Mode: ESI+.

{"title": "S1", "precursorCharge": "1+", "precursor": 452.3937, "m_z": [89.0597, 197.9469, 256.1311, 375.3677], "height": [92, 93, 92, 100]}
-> Ion formula probably C24H54NO6+. This scan alone may not settle the call. Elutes at 0.5 min. Energy setting: 50.

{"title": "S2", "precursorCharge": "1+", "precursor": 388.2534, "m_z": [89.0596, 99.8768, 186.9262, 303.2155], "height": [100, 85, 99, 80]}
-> [M+NH4]+ of C16H34O9, probably Octaethylene glycol, OCCOCCOCCOCCOCCOCCOCCOCCO. Some main peaks are unassigned, so the spectrum may be mixed. Elutes at 0.6 min. Energy setting: 50.

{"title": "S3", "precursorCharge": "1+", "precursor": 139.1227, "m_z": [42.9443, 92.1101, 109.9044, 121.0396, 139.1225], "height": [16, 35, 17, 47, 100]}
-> The ion is C8H15N2+. This scan alone may not settle the call. Some main peaks are unassigned, so the spectrum may be mixed. The spectrum may be mixed. Elutes at 0.6 min. Energy setting: 50.

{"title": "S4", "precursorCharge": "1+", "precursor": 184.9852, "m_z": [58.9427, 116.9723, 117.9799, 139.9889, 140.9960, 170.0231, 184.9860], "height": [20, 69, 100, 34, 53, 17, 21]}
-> Reads as inorganic or metal-containing ion. Elutes at 0.6 min. Energy setting: 50.

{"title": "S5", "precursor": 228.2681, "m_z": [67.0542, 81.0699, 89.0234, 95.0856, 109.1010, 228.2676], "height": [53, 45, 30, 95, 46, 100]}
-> The ion is C15H34N+. The spectrum may be mixed. Elutes at 0.6 min. Energy setting: 50.

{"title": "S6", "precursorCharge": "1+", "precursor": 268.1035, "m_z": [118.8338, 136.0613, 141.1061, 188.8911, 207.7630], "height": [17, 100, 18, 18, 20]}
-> Ion formula probably C10H14N5O4+. Elutes at 0.6 min. Energy setting: 50.
Peaks:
- 136.0613: C5H6N5+
Chance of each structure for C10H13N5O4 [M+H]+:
- 2-(hydroxymethyl)-5-(2-imino-1H-purin-9-yl)oxolane-3,4-diol, N=c1nc2c(c[nH]1)ncn2C1OC(CO)C(O)C1O, p=0.15
- Adenosine, Nc1ncnc2c1ncn2C1OC(CO)C(O)C1O, p=0.04
- 2-(6-aminopurin-9-yl)oxane-3,4,5-triol, Nc1ncnc2c1ncn2C1OCC(O)C(O)C1O, p=0.03
- not listed, p=0.78

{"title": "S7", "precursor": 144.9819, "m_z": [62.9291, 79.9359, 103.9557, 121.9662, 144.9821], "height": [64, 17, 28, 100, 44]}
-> Reads as inorganic or metal-containing ion. Elutes at 0.6 min. Energy setting: 50.

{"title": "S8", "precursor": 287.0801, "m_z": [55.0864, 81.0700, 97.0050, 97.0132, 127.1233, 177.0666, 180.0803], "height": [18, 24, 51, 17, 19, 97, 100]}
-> Ion C9H21O6P2+, likely [M+H]+ of C9H20O6P2; structure open. Elutes at 0.6 min. Energy setting: 50.
Peaks:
- 81.0700: C6H9+
- 97.0050: CH6O3P+
- 177.0666: C7H14O3P+
Chance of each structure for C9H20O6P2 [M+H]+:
- CCC1(COP(C)(=O)OC)COP(C)(=O)OC1, p=0.39
- not listed, p=0.61

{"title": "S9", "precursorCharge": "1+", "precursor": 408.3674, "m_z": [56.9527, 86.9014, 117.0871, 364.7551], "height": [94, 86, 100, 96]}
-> Ion formula probably C22H50NO5+. This scan alone may not settle the call. Some main peaks are unassigned, so the spectrum may be mixed. Elutes at 0.6 min. Energy setting: 50.

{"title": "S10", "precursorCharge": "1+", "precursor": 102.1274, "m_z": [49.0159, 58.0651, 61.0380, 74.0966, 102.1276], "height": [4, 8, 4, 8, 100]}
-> Ion C6H16N+, likely [M+H]+ of C6H15N; structure open. Elutes at 0.6 min. Energy setting: 50.
Peaks:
- 58.0651: C3H8N+ (loss of C3H8)
- 74.0966: C4H12N+ (loss of C2H4)
- 102.1276: precursor
Chance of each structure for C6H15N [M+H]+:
- Triethylamine, CCN(CC)CC, p=0.41
- hexylamine, CCCCCCN, p=0.23
- methanidyl(pentan-2-yl)azanium, [CH2-][NH2+]C(C)CCC, p=0.04
- not listed, p=0.32

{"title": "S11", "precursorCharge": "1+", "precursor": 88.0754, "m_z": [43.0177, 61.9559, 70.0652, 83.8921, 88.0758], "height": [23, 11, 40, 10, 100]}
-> Ion formula probably C4H10NO+. Elutes at 0.6 min. Energy setting: 50.
Peaks:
- 43.0177: C2H3O+ (loss of C2H7N)
- 70.0652: C4H8N+ (loss of H2O)
- 88.0758: precursor
Chance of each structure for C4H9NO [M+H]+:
- 2-(1-Aziridinyl)ethanol, OCCN1CC1, p=0.24
- not listed, p=0.76

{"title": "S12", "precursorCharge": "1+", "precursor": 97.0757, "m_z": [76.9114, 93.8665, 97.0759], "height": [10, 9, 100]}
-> The ion is C5H9N2+. This scan alone may not settle the call. Elutes at 0.6 min. Energy setting: 50.

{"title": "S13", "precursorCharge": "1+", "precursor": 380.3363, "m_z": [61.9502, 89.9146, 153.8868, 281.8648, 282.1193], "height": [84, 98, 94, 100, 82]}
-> Ion formula probably C20H46NO5+. This scan alone may not settle the call. Some main peaks are unassigned, so the spectrum may be mixed. Elutes at 0.6 min. Energy setting: 50.

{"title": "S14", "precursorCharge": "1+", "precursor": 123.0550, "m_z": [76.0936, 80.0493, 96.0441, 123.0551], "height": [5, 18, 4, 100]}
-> Tentatively Nicotinamide, NC(=O)c1cccnc1 (C6H6N2O, [M+H]+). Elutes at 0.6 min. Energy setting: 50.
Peaks:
- 80.0493: C5H6N+ (loss of HNCO)
- 96.0441: C5H6NO+ (loss of HCN)
- 123.0551: precursor
Chance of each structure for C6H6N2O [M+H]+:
- Nicotinamide, NC(=O)c1cccnc1, p=0.51
- Isonicotinamide, NC(=O)c1ccncc1, p=0.13
- not listed, p=0.36

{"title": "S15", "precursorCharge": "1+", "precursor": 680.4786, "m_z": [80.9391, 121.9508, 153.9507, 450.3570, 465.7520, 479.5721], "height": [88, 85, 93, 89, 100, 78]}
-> The ion is C42H67NO4P+. This scan alone may not settle the call. Some main peaks are unassigned, so the spectrum may be mixed. Elutes at 0.6 min. Energy setting: 50.

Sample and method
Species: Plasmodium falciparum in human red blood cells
Acquired on: Thermo Orbitrap Exploris 240
Sample: treatment: vehicle (DMSO); material: red blood cells; strain: PfD7-GFP; health: infected; time: 12 h; chromatography: HILIC; Atlantis Premier BEH Z-HILIC (100 x 2.1mm, 1.7um)
Dataset: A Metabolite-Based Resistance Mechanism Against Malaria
